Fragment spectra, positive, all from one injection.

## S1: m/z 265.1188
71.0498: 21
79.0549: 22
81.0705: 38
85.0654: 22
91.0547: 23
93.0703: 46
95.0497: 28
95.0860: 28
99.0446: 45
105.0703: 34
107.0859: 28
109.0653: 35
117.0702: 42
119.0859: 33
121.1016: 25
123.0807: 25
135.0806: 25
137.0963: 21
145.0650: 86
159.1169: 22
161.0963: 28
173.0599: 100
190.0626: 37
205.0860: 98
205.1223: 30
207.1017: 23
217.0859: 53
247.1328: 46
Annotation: Tentative composition C13H17N2O4+. RT 4.1 min.
Peak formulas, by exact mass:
207.1017 = C12H15O3+ loss of CH2N2O
205.0860 = C12H13O3+ loss of CH4N2O
190.0626 = C11H10O3+•
173.0599 = C11H9O2+ loss of C2H8N2O2
161.0963 = C11H13O+
159.1169 = C12H15+
145.0650 = C10H9O+
137.0963 = C9H13O+
135.0806 = C9H11O+
123.0807 = C8H11O+
119.0859 = C9H11+
117.0702 = C9H9+
109.0653 = C7H9O+
107.0859 = C8H11+
105.0703 = C8H9+
99.0446 = C5H7O2+
95.0860 = C7H11+
95.0497 = C6H7O+
93.0703 = C7H9+
91.0547 = C7H7+
85.0654 = C5H9O+
81.0705 = C6H9+
79.0549 = C6H7+
71.0498 = C4H7O+

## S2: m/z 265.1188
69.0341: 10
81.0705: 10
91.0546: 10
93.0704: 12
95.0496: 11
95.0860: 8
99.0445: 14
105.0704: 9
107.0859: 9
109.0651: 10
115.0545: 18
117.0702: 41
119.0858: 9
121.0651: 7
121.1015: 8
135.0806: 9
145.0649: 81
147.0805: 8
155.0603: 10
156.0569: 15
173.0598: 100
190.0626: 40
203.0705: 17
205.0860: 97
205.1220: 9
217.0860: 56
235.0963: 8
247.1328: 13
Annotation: C13H17N2O4+; most likely C13H16N2O4 as [M+H]+. No structure assigned. RT 4.0 min.
Peak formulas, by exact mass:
205.0860 = C12H13O3+ loss of CH4N2O
203.0705 = C12H11O3+ loss of CH6N2O
190.0626 = C11H10O3+•
173.0598 = C11H9O2+ loss of C2H8N2O2
156.0569 = C11H8O+•
155.0603 = C10H7N2+
147.0805 = C10H11O+
145.0649 = C10H9O+
135.0806 = C9H11O+
121.0651 = C8H9O+
119.0858 = C9H11+
117.0702 = C9H9+
115.0545 = C9H7+
109.0651 = C7H9O+
107.0859 = C8H11+
105.0704 = C8H9+
99.0445 = C5H7O2+
95.0860 = C7H11+
95.0496 = C6H7O+
93.0704 = C7H9+
91.0546 = C7H7+
81.0705 = C6H9+
69.0341 = C4H5O+

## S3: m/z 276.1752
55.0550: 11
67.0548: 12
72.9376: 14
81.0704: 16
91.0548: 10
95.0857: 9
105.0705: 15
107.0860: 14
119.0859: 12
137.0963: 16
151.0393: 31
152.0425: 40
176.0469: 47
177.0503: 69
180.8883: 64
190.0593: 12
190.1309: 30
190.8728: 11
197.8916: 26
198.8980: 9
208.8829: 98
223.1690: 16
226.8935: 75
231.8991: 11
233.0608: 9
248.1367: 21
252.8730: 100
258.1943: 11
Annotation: Tentative composition C20H22N+. A better scan would help confirm this. Much of the strong signal is not assigned to this ion. RT 4.1 min.

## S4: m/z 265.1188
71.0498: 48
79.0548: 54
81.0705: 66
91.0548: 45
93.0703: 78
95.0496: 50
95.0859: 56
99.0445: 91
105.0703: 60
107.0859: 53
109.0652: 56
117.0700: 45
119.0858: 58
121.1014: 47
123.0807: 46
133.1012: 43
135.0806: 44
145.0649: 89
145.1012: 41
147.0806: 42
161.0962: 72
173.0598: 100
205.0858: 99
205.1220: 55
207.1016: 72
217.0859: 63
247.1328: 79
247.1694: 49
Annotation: Tentative composition C13H17N2O4+. RT 4.1 min.
Peak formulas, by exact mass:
207.1016 = C12H15O3+ loss of CH2N2O
205.0858 = C12H13O3+ loss of CH4N2O
173.0598 = C11H9O2+ loss of C2H8N2O2
161.0962 = C11H13O+
147.0806 = C10H11O+
145.1012 = C11H13+
145.0649 = C10H9O+
135.0806 = C9H11O+
133.1012 = C10H13+
123.0807 = C8H11O+
119.0858 = C9H11+
117.0700 = C9H9+
109.0652 = C7H9O+
107.0859 = C8H11+
105.0703 = C8H9+
99.0445 = C5H7O2+
95.0859 = C7H11+
95.0496 = C6H7O+
93.0703 = C7H9+
91.0548 = C7H7+
81.0705 = C6H9+
79.0548 = C6H7+
71.0498 = C4H7O+

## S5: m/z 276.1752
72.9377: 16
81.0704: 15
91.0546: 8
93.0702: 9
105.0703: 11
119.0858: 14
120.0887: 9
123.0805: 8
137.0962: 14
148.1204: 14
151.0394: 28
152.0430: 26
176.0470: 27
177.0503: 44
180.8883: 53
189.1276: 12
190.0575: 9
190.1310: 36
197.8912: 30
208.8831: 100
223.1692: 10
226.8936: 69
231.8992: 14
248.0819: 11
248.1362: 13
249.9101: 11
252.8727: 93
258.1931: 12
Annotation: Tentative composition C20H22N+. A better scan would help confirm this. Much of the strong signal is not assigned to this ion. RT 4.1 min.

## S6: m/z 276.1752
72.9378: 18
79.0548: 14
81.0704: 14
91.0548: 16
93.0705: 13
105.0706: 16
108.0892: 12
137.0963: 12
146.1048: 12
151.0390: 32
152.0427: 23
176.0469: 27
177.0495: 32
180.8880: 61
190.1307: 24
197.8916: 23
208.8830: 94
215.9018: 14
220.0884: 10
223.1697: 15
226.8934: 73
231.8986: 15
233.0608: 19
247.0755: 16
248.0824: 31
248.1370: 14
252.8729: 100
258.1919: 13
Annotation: Tentative composition C20H22N+. A better scan would help confirm this. Much of the strong signal is not assigned to this ion. RT 4.0 min.

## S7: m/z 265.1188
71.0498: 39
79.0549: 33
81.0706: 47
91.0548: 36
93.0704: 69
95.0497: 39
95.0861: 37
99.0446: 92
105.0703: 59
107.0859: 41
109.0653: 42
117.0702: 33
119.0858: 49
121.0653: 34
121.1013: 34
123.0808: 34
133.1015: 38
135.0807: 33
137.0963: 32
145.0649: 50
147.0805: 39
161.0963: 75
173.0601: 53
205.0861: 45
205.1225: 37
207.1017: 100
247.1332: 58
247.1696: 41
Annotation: [M+H]+ of C13H16N2O4, probably Phenylacetylglutamine, NC(=O)CCC(NC(=O)Cc1ccccc1)C(=O)O. Class: Carboxylic acids and derivatives. A better scan would help confirm this. RT 4.1 min.
Peak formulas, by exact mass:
207.1017 = C12H15O3+ loss of CH2N2O
205.0861 = C12H13O3+ loss of CH4N2O
173.0601 = C11H9O2+ loss of C2H8N2O2
161.0963 = C11H13O+
147.0805 = C10H11O+
145.0649 = C10H9O+
137.0963 = C9H13O+
135.0807 = C9H11O+
133.1015 = C10H13+
123.0808 = C8H11O+
121.0653 = C8H9O+ from *C(=O)Cc1ccccc1
119.0858 = C9H11+
117.0702 = C9H9+
109.0653 = C7H9O+
107.0859 = C8H11+
105.0703 = C8H9+
99.0446 = C5H7O2+
95.0861 = C7H11+
95.0497 = C6H7O+
93.0704 = C7H9+ from *Cc1ccccc1
91.0548 = C7H7+ benzyl/tropylium
81.0706 = C6H9+
79.0549 = C6H7+ from *c1ccccc1
71.0498 = C4H7O+
Ranked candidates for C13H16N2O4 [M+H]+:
Phenylacetylglutamine, NC(=O)CCC(NC(=O)Cc1ccccc1)C(=O)O, p=75%
(2-phenylacetyl) (2S)-2,5-diamino-5-oxopentanoate, NC(=O)CCC(N)C(=O)OC(=O)Cc1ccccc1, p=4%
not listed, p=21%

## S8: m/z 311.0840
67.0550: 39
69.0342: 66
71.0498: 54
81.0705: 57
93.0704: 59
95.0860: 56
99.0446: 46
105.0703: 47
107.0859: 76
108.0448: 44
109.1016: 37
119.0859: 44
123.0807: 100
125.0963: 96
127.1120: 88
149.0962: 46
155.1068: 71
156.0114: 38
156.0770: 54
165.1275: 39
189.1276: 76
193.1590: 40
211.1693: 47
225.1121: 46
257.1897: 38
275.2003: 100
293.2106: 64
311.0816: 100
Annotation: Likely Sulfadimethoxine, COc1cc(NS(=O)(=O)c2ccc(N)cc2)nc(OC)n1 or a close isomer (C12H14N4O4S, [M+H]+). A better scan would help confirm this. RT 4.1 min.
Peak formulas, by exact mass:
311.0816 = C12H15N4O4S+ (precursor)
225.1121 = C10H15N3O3+•
189.1276 = C11H15N3+•
156.0770 = C6H10N3O2+
156.0114 = C6H6NO2S+
155.1068 = C9H15O2+
149.0962 = C10H13O+
125.0963 = C8H13O+
123.0807 = C8H11O+
119.0859 = C9H11+
109.1016 = C8H13+
108.0448 = C6H6NO+
107.0859 = C8H11+
105.0703 = C8H9+
99.0446 = C5H7O2+
95.0860 = C7H11+
93.0704 = C7H9+
81.0705 = C6H9+
71.0498 = C4H7O+
69.0342 = C4H5O+
67.0550 = C5H7+
Ranked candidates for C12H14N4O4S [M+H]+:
Sulfadimethoxine, COc1cc(NS(=O)(=O)c2ccc(N)cc2)nc(OC)n1, p=31%
Sulfadoxine, COc1ncnc(NS(=O)(=O)c2ccc(N)cc2)c1OC, p=6%
sulphamoprine, COc1cc(OC)nc(NS(=O)(=O)c2ccc(N)cc2)n1, p=5%
not listed, p=58%

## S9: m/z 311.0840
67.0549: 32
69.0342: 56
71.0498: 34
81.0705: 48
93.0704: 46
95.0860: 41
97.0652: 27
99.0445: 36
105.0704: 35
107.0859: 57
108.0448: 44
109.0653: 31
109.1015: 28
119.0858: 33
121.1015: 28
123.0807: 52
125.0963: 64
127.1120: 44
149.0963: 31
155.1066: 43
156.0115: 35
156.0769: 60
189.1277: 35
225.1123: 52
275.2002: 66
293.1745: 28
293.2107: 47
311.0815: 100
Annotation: Ion formula C12H15N4O4S+; adduct and structure open. A better scan would help confirm this. RT 4.1 min.
Peak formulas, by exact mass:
311.0815 = C12H15N4O4S+ (precursor)
225.1123 = C10H15N3O3+•
189.1277 = C11H15N3+•
156.0769 = C6H10N3O2+
156.0115 = C6H6NO2S+
155.1066 = C9H15O2+
149.0963 = C10H13O+
125.0963 = C8H13O+
123.0807 = C8H11O+
119.0858 = C9H11+
109.1015 = C8H13+
109.0653 = C7H9O+
108.0448 = C6H6NO+
107.0859 = C8H11+
105.0704 = C8H9+
99.0445 = C5H7O2+
97.0652 = C6H9O+
95.0860 = C7H11+
93.0704 = C7H9+
81.0705 = C6H9+
71.0498 = C4H7O+
69.0342 = C4H5O+
67.0549 = C5H7+

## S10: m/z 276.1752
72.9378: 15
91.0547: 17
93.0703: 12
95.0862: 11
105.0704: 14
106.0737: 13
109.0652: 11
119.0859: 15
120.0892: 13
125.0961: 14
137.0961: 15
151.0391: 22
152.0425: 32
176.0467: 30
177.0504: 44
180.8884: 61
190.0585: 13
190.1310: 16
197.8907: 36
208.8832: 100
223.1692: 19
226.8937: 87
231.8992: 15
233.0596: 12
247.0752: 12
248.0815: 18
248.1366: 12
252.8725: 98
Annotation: Tentative composition C20H22N+. A better scan would help confirm this. Much of the strong signal is not assigned to this ion. RT 4.1 min.

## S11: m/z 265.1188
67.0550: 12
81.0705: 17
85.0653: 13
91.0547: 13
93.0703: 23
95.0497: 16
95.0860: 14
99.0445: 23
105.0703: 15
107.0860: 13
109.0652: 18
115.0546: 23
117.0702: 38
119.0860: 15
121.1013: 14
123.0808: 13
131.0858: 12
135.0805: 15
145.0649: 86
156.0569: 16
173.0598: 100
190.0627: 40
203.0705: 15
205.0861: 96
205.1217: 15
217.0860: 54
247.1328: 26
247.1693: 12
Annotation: Tentative composition C13H17N2O4+. RT 4.0 min.
Peak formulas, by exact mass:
205.0861 = C12H13O3+ loss of CH4N2O
203.0705 = C12H11O3+ loss of CH6N2O
190.0627 = C11H10O3+•
173.0598 = C11H9O2+ loss of C2H8N2O2
156.0569 = C11H8O+•
145.0649 = C10H9O+
135.0805 = C9H11O+
131.0858 = C10H11+
123.0808 = C8H11O+
119.0860 = C9H11+
117.0702 = C9H9+
115.0546 = C9H7+
109.0652 = C7H9O+
107.0860 = C8H11+
105.0703 = C8H9+
99.0445 = C5H7O2+
95.0860 = C7H11+
95.0497 = C6H7O+
93.0703 = C7H9+
91.0547 = C7H7+
85.0653 = C5H9O+
81.0705 = C6H9+
67.0550 = C5H7+

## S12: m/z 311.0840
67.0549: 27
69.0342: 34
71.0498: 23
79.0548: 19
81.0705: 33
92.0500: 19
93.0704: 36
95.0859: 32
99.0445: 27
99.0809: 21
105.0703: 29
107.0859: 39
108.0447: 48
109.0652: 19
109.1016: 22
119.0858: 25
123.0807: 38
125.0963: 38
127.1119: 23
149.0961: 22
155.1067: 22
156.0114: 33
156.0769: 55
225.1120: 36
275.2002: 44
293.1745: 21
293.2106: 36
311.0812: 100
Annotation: Likely Sulfadimethoxine, COc1cc(NS(=O)(=O)c2ccc(N)cc2)nc(OC)n1 or a close isomer (C12H14N4O4S, [M+H]+). A better scan would help confirm this. RT 4.0 min.
Peak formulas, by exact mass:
311.0812 = C12H15N4O4S+ (precursor)
225.1120 = C10H15N3O3+•
156.0769 = C6H10N3O2+
156.0114 = C6H6NO2S+
155.1067 = C9H15O2+
149.0961 = C10H13O+
125.0963 = C8H13O+
123.0807 = C8H11O+
119.0858 = C9H11+
109.1016 = C8H13+
109.0652 = C7H9O+
108.0447 = C6H6NO+
107.0859 = C8H11+
105.0703 = C8H9+
99.0809 = C6H11O+
99.0445 = C5H7O2+
95.0859 = C7H11+
93.0704 = C7H9+
92.0500 = C6H6N+
81.0705 = C6H9+
79.0548 = C6H7+
71.0498 = C4H7O+
69.0342 = C4H5O+
67.0549 = C5H7+
Ranked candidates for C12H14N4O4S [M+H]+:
Sulfadimethoxine, COc1cc(NS(=O)(=O)c2ccc(N)cc2)nc(OC)n1, p=35%
Sulfadoxine, COc1ncnc(NS(=O)(=O)c2ccc(N)cc2)c1OC, p=7%
sulphamoprine, COc1cc(OC)nc(NS(=O)(=O)c2ccc(N)cc2)n1, p=5%
not listed, p=53%

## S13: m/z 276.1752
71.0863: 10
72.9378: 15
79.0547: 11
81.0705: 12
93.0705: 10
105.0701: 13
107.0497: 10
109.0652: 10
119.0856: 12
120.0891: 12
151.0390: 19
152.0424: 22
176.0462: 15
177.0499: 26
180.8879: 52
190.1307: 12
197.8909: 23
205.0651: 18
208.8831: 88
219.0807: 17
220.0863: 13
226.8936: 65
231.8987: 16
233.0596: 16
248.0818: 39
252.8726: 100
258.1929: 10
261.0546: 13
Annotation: Tentative composition C20H22N+. A better scan would help confirm this. Much of the strong signal is not assigned to this ion. RT 4.0 min.

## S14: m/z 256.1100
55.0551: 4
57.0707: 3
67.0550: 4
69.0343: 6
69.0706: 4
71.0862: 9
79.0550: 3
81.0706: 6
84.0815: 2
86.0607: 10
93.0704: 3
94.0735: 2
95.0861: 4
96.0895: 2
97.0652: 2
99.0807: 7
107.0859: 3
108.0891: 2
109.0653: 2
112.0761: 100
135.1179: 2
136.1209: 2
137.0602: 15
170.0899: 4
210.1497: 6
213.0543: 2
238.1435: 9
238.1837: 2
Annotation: Tentative composition C13H19ClNO2+. This spectrum alone may not be enough to confirm it. RT 4.1 min.
Peak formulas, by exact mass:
137.0602 = C8H9O2+
112.0761 = C6H10NO+
99.0807 = C6H11O+
95.0861 = C7H11+
86.0607 = C4H8NO+
81.0706 = C6H9+
71.0862 = C5H11+
69.0706 = C5H9+
69.0343 = C4H5O+
Ranked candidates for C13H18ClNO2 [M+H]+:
Radafaxine, CC1NC(C)(C)COC1(O)c1cccc(Cl)c1, p=17%
hydroxybupropion, CC(NC(C)(C)CO)C(=O)c1cccc(Cl)c1, p=3%
2-(4-chlorophenyl)-3,5,5-trimethylmorpholin-2-ol, CC1NC(C)(C)COC1(O)c1ccc(Cl)cc1, p=3%
not listed, p=77%

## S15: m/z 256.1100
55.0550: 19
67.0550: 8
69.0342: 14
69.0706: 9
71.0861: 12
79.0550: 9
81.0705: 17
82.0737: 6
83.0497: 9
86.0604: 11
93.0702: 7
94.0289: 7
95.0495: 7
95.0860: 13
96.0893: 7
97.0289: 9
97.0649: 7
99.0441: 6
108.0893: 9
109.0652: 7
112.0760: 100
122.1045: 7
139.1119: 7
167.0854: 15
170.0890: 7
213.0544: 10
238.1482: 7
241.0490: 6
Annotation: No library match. Formula candidates: C13H19ClNO2+ (score 0.15, explains 83%). Small ions: 95.0860 C7H11+, 93.0702 C7H9+, 86.0604 C4H8NO+, 83.0497 C5H7O+, 81.0705 C6H9+, 79.0550 C6H7+, 71.0861 C5H11+, 69.0706 C5H9+, 69.0342 C4H5O+, 67.0550 C5H7+, 55.0550 C4H7+. RT 4.0 min.

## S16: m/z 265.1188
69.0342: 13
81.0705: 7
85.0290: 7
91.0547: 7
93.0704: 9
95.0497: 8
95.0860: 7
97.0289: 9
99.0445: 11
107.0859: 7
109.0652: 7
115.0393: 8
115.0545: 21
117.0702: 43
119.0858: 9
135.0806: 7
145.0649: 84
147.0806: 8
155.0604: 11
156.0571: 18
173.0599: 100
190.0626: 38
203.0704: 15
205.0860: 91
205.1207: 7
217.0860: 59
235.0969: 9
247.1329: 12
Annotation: C13H17N2O4+; most likely C13H16N2O4 as [M+H]+. No structure assigned. RT 4.0 min.
Peak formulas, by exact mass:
205.0860 = C12H13O3+ loss of CH4N2O
203.0704 = C12H11O3+ loss of CH6N2O
190.0626 = C11H10O3+•
173.0599 = C11H9O2+ loss of C2H8N2O2
156.0571 = C11H8O+•
155.0604 = C10H7N2+
147.0806 = C10H11O+
145.0649 = C10H9O+
135.0806 = C9H11O+
119.0858 = C9H11+
117.0702 = C9H9+
115.0545 = C9H7+
115.0393 = C5H7O3+
109.0652 = C7H9O+
107.0859 = C8H11+
99.0445 = C5H7O2+
97.0289 = C5H5O2+
95.0860 = C7H11+
95.0497 = C6H7O+
93.0704 = C7H9+
91.0547 = C7H7+
85.0290 = C4H5O2+
81.0705 = C6H9+
69.0342 = C4H5O+

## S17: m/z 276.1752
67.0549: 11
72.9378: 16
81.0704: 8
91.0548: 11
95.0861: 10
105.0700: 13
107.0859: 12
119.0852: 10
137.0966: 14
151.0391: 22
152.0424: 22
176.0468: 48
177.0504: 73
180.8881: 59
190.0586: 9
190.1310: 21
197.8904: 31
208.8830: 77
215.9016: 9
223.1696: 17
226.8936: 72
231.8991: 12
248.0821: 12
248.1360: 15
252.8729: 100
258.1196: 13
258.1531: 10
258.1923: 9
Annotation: Tentative composition C20H22N+. A better scan would help confirm this. Much of the strong signal is not assigned to this ion. RT 4.1 min.

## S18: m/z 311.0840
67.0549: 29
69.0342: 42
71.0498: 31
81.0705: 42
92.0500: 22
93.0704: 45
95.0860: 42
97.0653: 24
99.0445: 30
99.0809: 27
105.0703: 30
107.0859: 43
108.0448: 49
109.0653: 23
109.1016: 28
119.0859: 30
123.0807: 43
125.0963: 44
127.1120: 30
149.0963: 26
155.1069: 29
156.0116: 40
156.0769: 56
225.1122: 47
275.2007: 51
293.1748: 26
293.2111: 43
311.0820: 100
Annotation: Likely Sulfadimethoxine, COc1cc(NS(=O)(=O)c2ccc(N)cc2)nc(OC)n1 or a close isomer (C12H14N4O4S, [M+H]+). A better scan would help confirm this. RT 4.0 min.
Peak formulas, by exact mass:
311.0820 = C12H15N4O4S+ (precursor)
225.1122 = C10H15N3O3+•
156.0769 = C6H10N3O2+
156.0116 = C6H6NO2S+
155.1069 = C9H15O2+
149.0963 = C10H13O+
125.0963 = C8H13O+
123.0807 = C8H11O+
119.0859 = C9H11+
109.1016 = C8H13+
109.0653 = C7H9O+
108.0448 = C6H6NO+
107.0859 = C8H11+
105.0703 = C8H9+
99.0809 = C6H11O+
99.0445 = C5H7O2+
97.0653 = C6H9O+
95.0860 = C7H11+
93.0704 = C7H9+
92.0500 = C6H6N+
81.0705 = C6H9+
71.0498 = C4H7O+
69.0342 = C4H5O+
67.0549 = C5H7+
Ranked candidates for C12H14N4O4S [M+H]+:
Sulfadimethoxine, COc1cc(NS(=O)(=O)c2ccc(N)cc2)nc(OC)n1, p=31%
Sulfadoxine, COc1ncnc(NS(=O)(=O)c2ccc(N)cc2)c1OC, p=6%
sulphamoprine, COc1cc(OC)nc(NS(=O)(=O)c2ccc(N)cc2)n1, p=5%
not listed, p=58%

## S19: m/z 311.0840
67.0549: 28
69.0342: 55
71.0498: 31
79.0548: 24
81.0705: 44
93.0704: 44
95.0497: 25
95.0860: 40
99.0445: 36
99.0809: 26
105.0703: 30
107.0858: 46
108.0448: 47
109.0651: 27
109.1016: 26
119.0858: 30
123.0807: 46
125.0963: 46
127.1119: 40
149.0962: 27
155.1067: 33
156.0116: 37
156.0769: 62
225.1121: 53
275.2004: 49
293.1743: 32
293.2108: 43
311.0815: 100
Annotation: Likely Sulfadimethoxine, COc1cc(NS(=O)(=O)c2ccc(N)cc2)nc(OC)n1 or a close isomer (C12H14N4O4S, [M+H]+). A better scan would help confirm this. RT 4.1 min.
Peak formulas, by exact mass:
311.0815 = C12H15N4O4S+ (precursor)
225.1121 = C10H15N3O3+•
156.0769 = C6H10N3O2+
156.0116 = C6H6NO2S+
155.1067 = C9H15O2+
149.0962 = C10H13O+
125.0963 = C8H13O+
123.0807 = C8H11O+
119.0858 = C9H11+
109.1016 = C8H13+
109.0651 = C7H9O+
108.0448 = C6H6NO+
107.0858 = C8H11+
105.0703 = C8H9+
99.0809 = C6H11O+
99.0445 = C5H7O2+
95.0860 = C7H11+
95.0497 = C6H7O+
93.0704 = C7H9+
81.0705 = C6H9+
79.0548 = C6H7+
71.0498 = C4H7O+
69.0342 = C4H5O+
67.0549 = C5H7+
Ranked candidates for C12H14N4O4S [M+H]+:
Sulfadimethoxine, COc1cc(NS(=O)(=O)c2ccc(N)cc2)nc(OC)n1, p=35%
Sulfadoxine, COc1ncnc(NS(=O)(=O)c2ccc(N)cc2)c1OC, p=7%
sulphamoprine, COc1cc(OC)nc(NS(=O)(=O)c2ccc(N)cc2)n1, p=5%
not listed, p=53%

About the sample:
Source given for the study: chemicals
Mass spectrometer: Q Exactive Plus
Preparation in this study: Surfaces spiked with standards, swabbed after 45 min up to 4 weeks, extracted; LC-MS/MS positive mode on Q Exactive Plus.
Setting: Metal surface
Dose: 0.00005 uM
Material: hydroxybupropion
Time: 40320 min
Title: Swabbing Project Massive Documents data
